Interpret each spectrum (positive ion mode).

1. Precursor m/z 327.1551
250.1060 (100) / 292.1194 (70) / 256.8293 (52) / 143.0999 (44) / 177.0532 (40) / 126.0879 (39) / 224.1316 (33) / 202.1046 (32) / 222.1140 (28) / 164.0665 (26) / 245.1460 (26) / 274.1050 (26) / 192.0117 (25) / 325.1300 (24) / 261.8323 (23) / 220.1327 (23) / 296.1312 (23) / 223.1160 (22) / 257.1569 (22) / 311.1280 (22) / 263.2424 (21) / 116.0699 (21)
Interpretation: Tentative composition C15H23N2O6+. A better scan would help confirm this. Some main peaks are unassigned, so the spectrum may be mixed. Retention 2.8 min.

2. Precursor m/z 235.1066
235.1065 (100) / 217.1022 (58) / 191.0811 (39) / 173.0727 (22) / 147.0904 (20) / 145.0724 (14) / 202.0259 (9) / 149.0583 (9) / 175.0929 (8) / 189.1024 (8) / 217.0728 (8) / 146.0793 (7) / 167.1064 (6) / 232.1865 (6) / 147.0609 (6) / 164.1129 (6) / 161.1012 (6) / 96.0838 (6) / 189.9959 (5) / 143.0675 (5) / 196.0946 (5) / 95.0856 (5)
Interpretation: Ion formula C12H15N2O3+; adduct and structure open. A better scan would help confirm this. Retention 2.8 min.

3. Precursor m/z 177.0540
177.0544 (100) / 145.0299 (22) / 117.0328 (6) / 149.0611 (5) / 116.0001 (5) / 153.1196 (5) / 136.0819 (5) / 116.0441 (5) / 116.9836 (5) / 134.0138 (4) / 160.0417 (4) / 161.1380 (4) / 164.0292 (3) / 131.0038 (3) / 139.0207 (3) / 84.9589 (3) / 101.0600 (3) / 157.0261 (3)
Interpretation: C10H9O3+; most likely C10H8O3 as [M+H]+. No structure assigned. Retention 2.8 min.

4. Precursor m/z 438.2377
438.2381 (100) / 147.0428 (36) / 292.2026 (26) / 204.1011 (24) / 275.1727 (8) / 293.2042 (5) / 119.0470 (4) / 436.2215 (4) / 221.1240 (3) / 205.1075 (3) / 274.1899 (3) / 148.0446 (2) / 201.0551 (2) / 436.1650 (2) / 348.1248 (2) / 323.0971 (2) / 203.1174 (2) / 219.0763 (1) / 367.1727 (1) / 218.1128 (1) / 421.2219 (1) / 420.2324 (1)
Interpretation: Likely Dicoumaroyl Spermidine, O=C(C=Cc1ccc(O)cc1)NCCCCNCCCNC(=O)C=Cc1ccc(O)cc1 (C25H31N3O4, [M+H]+). Confidence 0.76. Retention 2.9 min.
Ranked candidates for C25H31N3O4 [M+H]+: Dicoumaroyl Spermidine, O=C(C=Cc1ccc(O)cc1)NCCCCNCCCNC(=O)C=Cc1ccc(O)cc1 (0.76); O=C1CC(c2ccc(O)cc2)NCCCN(C(=O)C=Cc2ccc(O)cc2)CCCCN1 (0.07); not listed (0.17)
Annotated peaks: m/z 119.0470 C6H5N3+•; m/z 147.0428 C9H7O2+ coumaroyl acylium; m/z 203.1174 C12H15N2O+; m/z 204.1011 C12H14NO2+ from *CCCNC(=O)C=Cc1ccc(O)cc1; m/z 219.0763 C11H11N2O3+; m/z 274.1899 C16H24N3O+; m/z 292.2026 C18H28O3+•; m/z 438.2381 C25H32N3O4+ (precursor)

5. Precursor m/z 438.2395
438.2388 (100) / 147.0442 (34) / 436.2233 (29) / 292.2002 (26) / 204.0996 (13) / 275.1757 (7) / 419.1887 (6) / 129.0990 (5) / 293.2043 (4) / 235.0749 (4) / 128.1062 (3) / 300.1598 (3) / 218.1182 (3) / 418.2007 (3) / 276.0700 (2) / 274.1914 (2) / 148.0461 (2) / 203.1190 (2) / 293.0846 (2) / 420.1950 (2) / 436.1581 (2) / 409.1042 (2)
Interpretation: Tentative composition C25H32N3O4+. A better scan would help confirm this. Retention 2.9 min.

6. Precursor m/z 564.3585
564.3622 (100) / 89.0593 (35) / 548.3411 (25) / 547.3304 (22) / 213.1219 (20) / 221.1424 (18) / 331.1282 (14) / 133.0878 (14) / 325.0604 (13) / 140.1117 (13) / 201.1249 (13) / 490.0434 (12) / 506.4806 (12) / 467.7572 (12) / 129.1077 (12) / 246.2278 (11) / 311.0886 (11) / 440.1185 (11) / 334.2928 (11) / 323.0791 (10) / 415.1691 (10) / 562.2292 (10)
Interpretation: Mass differences fit NH3 to 547.3304. Small ions: 89.0593 C4H9O2+. Possible markers: 89.0593 (polyethylene glycol unit). Retention 2.9 min.

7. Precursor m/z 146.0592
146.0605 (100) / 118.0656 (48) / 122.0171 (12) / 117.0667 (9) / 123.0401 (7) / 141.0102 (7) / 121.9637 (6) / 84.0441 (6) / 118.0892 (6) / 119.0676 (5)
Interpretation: Ion formula C9H8NO+; adduct and structure open. A better scan would help confirm this. Retention 2.9 min.

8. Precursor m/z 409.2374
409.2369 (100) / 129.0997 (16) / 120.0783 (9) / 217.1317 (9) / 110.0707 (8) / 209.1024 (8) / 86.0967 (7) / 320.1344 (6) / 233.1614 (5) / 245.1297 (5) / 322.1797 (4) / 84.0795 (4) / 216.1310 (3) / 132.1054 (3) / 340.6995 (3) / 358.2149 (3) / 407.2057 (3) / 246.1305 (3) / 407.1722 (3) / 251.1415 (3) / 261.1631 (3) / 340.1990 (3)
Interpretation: Small ions: 110.0707 C5H8N3+. Possible markers: 110.0707 (histidine immonium). Retention 2.9 min.

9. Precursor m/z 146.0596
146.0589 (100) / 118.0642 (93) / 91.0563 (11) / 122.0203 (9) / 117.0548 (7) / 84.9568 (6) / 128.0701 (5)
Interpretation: Ion formula C9H8NO+; adduct and structure open. A better scan would help confirm this. Confidence 0.96. Retention 2.9 min.
Annotated peaks: m/z 118.0642 C8H8N+ (loss of CO); m/z 146.0589 C9H8NO+ (precursor)

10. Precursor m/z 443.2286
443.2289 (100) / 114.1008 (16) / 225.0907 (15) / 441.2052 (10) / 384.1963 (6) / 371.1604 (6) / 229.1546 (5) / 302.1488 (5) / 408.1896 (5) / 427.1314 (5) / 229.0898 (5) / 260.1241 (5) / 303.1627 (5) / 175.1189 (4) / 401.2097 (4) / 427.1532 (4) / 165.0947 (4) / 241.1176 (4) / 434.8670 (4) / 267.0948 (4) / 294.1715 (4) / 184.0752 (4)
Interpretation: Mass differences fit H2O + NH3 to 408.1896. Retention 3.0 min.

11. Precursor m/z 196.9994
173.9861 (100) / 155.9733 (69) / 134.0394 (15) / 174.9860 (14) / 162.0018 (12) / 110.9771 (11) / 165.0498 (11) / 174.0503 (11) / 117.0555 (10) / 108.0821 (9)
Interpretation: Likely inorganic or metal-containing ion. A better scan would help confirm this. Confidence 0.67. Retention 3.0 min.

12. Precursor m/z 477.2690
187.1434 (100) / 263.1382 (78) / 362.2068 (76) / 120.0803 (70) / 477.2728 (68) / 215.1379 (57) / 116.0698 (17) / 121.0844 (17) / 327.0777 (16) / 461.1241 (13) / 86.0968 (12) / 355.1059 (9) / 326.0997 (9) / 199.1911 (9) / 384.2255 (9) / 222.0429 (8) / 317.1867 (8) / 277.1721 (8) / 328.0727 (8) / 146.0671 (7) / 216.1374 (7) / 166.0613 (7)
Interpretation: Small ions: 120.0803 C8H10N+, 116.0698 C5H10NO2+. Possible markers: 120.0803 (phenylalanine immonium). Retention 3.0 min.

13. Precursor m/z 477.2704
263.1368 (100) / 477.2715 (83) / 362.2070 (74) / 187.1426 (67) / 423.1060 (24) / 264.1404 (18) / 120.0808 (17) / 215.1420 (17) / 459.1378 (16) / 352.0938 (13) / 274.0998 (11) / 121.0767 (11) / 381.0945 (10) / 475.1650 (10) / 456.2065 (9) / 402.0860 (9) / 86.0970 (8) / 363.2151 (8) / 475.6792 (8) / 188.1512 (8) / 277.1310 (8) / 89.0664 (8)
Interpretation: Tentative composition C24H37N4O6+. Retention 3.0 min.

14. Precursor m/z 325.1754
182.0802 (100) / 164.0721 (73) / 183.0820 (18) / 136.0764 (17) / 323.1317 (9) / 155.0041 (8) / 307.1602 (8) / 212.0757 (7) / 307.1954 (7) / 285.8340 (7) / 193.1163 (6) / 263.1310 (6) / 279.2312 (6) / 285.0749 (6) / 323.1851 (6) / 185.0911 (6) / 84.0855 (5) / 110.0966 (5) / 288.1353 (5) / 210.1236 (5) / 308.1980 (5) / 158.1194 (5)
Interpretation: Tentative composition C16H25N2O5+. Retention 3.1 min.

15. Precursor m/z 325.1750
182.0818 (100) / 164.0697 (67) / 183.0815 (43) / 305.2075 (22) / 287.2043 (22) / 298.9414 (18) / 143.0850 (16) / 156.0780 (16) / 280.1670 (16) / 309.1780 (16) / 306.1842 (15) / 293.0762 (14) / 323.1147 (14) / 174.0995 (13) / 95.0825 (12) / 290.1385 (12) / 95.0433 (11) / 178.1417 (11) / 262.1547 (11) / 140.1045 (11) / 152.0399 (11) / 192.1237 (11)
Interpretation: Tentative composition C16H25N2O5+. Retention 3.1 min.

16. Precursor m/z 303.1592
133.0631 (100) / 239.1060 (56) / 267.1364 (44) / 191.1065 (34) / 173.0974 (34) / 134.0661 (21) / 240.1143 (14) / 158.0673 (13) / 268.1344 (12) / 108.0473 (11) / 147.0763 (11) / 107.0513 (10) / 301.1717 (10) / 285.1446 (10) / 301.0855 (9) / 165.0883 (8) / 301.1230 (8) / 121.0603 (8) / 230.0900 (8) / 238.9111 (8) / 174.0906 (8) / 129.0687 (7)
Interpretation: Tentative composition C18H23O4+. Retention 3.1 min.

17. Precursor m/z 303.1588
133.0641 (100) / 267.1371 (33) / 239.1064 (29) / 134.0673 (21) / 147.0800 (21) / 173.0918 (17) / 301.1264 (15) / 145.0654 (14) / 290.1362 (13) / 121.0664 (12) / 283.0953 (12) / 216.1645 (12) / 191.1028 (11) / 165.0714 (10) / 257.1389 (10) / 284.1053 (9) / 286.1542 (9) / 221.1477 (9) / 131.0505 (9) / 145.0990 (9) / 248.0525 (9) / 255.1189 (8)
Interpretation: [M+H]+ of C18H22O4; best candidate, uncertain: Enterodiol, OCC(Cc1cccc(O)c1)C(CO)Cc1cccc(O)c1. Confidence 0.58. Retention 3.1 min.
Ranked candidates for C18H22O4 [M+H]+: Enterodiol, OCC(Cc1cccc(O)c1)C(CO)Cc1cccc(O)c1 (0.58); not listed (0.42)
Annotated peaks: m/z 133.0641 C9H9O+; m/z 147.0800 C10H11O+; m/z 239.1064 C16H15O2+ (loss of C2H8O2); m/z 267.1371 C18H19O2+ (loss of 2 H2O)

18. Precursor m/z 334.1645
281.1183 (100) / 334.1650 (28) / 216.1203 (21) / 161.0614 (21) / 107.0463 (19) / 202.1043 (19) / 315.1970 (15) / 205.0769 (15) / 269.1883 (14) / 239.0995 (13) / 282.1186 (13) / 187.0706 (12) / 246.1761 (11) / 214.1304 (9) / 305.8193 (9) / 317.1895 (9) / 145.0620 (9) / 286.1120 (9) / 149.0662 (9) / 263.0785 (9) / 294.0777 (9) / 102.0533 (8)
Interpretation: Ion formula C18H24NO5+; adduct and structure open. A better scan would help confirm this. Some main peaks are unassigned, so the spectrum may be mixed. Retention 3.2 min.

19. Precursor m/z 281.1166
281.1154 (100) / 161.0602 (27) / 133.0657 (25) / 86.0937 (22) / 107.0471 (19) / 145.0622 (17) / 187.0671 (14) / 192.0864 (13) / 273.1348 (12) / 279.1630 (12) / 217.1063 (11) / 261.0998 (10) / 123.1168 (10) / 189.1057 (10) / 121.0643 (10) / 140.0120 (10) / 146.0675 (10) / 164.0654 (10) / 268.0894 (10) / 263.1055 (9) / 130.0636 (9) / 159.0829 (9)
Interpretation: Mass differences fit H2O to 263.1055. Small ions: 123.1168 C9H15+, 121.0643 C8H9O+. Retention 3.2 min.

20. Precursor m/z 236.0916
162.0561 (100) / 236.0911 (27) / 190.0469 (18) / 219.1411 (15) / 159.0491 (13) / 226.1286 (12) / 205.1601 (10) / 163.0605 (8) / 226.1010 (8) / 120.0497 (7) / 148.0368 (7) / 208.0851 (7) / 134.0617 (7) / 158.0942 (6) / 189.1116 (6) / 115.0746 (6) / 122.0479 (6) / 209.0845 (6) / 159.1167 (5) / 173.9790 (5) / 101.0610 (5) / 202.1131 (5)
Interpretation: Tentative composition C12H14NO4+. A better scan would help confirm this. Retention 3.2 min.

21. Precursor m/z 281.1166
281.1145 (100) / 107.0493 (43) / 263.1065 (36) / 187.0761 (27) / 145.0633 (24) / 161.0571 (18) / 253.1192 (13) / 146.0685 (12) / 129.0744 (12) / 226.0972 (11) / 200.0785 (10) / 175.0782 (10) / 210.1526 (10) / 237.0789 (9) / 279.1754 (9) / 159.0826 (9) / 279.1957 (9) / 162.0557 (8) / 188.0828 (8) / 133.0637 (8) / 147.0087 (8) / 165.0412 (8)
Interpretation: Ion formula C18H17O3+; adduct and structure open. Retention 3.2 min.

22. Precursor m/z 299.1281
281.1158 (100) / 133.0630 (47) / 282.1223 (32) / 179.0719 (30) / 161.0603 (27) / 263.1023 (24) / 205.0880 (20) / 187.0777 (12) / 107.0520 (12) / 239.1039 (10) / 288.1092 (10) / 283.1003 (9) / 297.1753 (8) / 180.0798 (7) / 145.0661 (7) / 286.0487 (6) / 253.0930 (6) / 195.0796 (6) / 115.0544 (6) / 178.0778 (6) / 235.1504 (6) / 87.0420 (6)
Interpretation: Ion formula C18H19O4+; adduct and structure open. A better scan would help confirm this. Retention 3.2 min.

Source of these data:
Species: Mus musculus
Acquired on: maXis
Sample metadata: health: autism spectrum disorder model
Study: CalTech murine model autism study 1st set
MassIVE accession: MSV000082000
